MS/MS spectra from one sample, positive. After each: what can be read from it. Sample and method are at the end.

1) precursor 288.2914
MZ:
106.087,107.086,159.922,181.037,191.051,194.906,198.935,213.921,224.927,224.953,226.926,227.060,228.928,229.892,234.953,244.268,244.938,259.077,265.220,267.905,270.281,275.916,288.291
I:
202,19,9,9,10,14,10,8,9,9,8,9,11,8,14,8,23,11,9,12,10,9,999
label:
C4H12NO2+ (C13H26 lost),C8H11+ (C9H27NO2 lost),-,-,-,-,-,-,-,-,-,-,-,-,-,-,-,-,-,-,C17H36NO+ (H2O lost),-,C17H38NO2+ (precursor)
Result: Tentative composition C17H38NO2+. Estimated probability 0.86. tR 5.1 min.
Possible structures for C17H34O2 [M+NH4]+ (probability): Methyl hexadecanoate, CCCCCCCCCCCCCCCC(=O)OC 0.30 | FA 17:0, CCCCCCCCCCCCCCCCC(=O)O 0.08 | other 0.62

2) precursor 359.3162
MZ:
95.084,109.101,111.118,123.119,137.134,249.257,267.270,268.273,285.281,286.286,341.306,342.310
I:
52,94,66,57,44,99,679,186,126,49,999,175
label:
C7H11+,C8H13+,C8H15+,-,C10H17+,C18H33+ (C3H10O4 lost),C18H35O+ (C3H8O3 lost),-,C18H37O2+ (C3H6O2 lost),-,C21H41O3+ (H2O lost),-
Result: Likely the lipid MG 18:0 (C21H42O4, [M+H]+). Estimated probability 0.74. tR 10.1 min.

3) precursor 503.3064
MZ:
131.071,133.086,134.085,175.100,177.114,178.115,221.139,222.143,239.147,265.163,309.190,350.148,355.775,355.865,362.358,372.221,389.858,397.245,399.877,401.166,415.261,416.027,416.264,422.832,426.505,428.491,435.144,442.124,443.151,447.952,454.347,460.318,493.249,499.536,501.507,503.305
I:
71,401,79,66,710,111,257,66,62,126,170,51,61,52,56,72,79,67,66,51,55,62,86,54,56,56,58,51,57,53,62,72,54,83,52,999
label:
C6H11O3+,C6H13O3+,-,-,C8H17O4+,-,C10H21O5+,-,C10H23O6+,C12H25O6+,C14H29O7+ (C8H18O5 lost),-,-,-,-,-,-,C18H37O9+ (C4H10O3 lost),-,-,-,-,-,-,-,-,-,-,-,-,-,-,-,-,-,C22H47O12+ (precursor)
Result: [M+H]+ of C22H46O12, probably undecaethylene glycol, OCCOCCOCCOCCOCCOCCOCCOCCOCCOCCOCCO. Class: Organooxygen compounds. Estimated probability 0.83. tR 3.5 min.
Possible structures for C22H46O12 [M+H]+ (probability): undecaethylene glycol, OCCOCCOCCOCCOCCOCCOCCOCCOCCOCCOCCO 0.83 | other 0.17

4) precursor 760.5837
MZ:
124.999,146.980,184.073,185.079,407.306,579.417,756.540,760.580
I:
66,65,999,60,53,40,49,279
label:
C2H6O4P+,-,C5H15NO4P+,-,-,-,-,C42H83NO8P+ (precursor)
Result: Likely formula C42H82NO8P ([M+H]+, ion C42H83NO8P+). Class: Glycerophospholipids. Estimated probability 0.91. tR 10.4 min.

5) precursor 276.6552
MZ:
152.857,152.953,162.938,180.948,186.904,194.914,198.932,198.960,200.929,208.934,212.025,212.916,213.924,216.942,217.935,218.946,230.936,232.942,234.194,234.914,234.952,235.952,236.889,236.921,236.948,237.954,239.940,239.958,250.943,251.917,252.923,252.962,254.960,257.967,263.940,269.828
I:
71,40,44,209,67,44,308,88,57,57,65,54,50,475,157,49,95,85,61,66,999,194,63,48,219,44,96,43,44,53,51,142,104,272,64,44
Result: Reads as inorganic or metal-containing ion. Estimated probability 0.80. tR 6.7 min.

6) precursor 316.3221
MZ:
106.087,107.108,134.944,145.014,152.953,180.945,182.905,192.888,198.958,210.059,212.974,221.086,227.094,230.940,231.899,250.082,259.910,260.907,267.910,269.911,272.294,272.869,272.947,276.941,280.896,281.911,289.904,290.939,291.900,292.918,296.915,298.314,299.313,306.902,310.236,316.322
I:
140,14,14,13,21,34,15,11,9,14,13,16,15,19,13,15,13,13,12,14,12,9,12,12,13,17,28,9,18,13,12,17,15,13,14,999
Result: Tentative composition C19H42NO2+. tR 5.9 min.

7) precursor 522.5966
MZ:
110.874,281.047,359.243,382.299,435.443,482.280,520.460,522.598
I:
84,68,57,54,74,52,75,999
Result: Tentative composition C36H76N+. This scan alone may not settle the call. tR 10.2 min.

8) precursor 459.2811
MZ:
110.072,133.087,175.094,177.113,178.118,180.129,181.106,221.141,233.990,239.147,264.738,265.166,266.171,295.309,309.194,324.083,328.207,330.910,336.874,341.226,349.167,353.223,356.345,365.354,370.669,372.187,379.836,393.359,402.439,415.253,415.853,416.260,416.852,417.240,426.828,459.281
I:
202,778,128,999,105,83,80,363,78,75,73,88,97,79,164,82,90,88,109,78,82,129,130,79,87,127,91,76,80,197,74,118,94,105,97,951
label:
-,C6H13O3+,-,C8H17O4+,-,-,C7H17O5+,C10H21O5+,-,C10H23O6+,-,C12H25O6+ (C8H18O5 lost),-,-,C14H29O7+ (C6H14O4 lost),-,-,-,-,-,-,-,-,-,-,-,-,-,-,C18H39O10+ (C2H4O lost),-,-,-,-,-,C20H43O11+ (precursor)
Result: [M+H]+ of C20H42O11, probably decaethylene glycol, OCCOCCOCCOCCOCCOCCOCCOCCOCCOCCO. Class: Organooxygen compounds. Estimated probability 0.83. tR 3.4 min.
Possible structures for C20H42O11 [M+H]+ (probability): decaethylene glycol, OCCOCCOCCOCCOCCOCCOCCOCCOCCOCCO 0.83 | other 0.17

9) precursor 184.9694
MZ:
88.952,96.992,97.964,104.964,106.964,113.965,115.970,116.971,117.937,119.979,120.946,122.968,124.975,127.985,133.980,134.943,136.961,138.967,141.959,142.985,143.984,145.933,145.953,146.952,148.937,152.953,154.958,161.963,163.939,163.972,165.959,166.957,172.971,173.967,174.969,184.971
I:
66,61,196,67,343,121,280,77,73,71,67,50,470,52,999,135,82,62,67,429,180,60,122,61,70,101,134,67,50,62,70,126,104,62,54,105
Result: Reads as inorganic or metal-containing ion. Estimated probability 0.80. tR 1.3 min.

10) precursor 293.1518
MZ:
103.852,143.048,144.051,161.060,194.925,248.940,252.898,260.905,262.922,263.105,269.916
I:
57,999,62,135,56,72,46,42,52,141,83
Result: Formula candidates: C20H21O2+ 0.35. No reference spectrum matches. tR 8.7 min.

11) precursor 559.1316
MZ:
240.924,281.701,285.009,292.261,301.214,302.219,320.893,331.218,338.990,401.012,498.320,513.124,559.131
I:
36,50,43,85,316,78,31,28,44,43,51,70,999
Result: Neutral losses: CH2O2 to 513.124. Formula candidates: C23H33BrClN4O5+ 0.09. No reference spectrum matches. tR 9.9 min.

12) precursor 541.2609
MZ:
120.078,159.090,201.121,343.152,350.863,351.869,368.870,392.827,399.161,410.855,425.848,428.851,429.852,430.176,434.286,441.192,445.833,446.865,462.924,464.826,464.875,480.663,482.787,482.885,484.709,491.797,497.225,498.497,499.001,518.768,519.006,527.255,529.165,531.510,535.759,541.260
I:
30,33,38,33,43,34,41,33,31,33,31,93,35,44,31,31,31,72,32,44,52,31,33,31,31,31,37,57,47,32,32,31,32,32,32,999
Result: Composition C22H46KO12+; not identified further. Another ion of the same compound would help confirm this. tR 3.5 min.

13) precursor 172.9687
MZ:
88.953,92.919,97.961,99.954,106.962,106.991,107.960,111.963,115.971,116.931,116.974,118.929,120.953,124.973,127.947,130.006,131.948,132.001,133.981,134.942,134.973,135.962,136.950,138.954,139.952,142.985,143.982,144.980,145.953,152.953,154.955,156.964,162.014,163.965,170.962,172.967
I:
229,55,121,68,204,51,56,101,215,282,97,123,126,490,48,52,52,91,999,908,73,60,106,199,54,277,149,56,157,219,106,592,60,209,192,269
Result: Reads as inorganic or metal-containing ion. Estimated probability 0.80. tR 1.9 min.

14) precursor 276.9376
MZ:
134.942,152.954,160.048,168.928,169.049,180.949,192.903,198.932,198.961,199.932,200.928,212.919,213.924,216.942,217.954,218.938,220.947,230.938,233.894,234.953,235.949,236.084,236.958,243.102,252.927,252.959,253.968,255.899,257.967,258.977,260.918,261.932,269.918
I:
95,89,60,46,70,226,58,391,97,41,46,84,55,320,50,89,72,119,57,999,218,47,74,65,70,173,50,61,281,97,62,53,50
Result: Reads as inorganic or metal-containing ion. This scan alone may not settle the call. Estimated probability 0.77. tR 5.6 min.

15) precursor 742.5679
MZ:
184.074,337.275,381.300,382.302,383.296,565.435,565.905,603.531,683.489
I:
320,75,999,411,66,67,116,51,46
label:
-,-,-,-,-,C32H63NaO4P+ (C8H19NO3 lost),-,-,-
Result: A weak lead: PC O-32:0, C40H82NO7P, [M+Na]+. Another ion of the same compound would help confirm this. Estimated probability 0.66. tR 10.1 min.

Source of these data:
MS platform: maXis
Method: C18 reversed-phase UPLC, maXis Q-TOF, positive ESI
Time: month 3 (visit 3)
Clinical group: chronic periodontitis
Data set: Periodontitis
